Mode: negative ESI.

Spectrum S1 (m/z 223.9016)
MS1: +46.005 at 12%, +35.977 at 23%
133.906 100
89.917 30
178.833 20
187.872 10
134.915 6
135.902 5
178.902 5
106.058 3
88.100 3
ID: Reads as inorganic or metal-containing ion. Confidence 0.80. Retention time: 7.7 min. Collision energy 30.

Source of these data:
Organism or sample type: Mus musculus
MS platform: Thermo Orbitrap Exploris 120
Material: ileal contents
Extract: 80% methanol-water
Treatment: sodium fluoride (gavage)
Strain: C57BL/6J
Dose: 12 mg/kg
Time: 8 weeks
Dataset: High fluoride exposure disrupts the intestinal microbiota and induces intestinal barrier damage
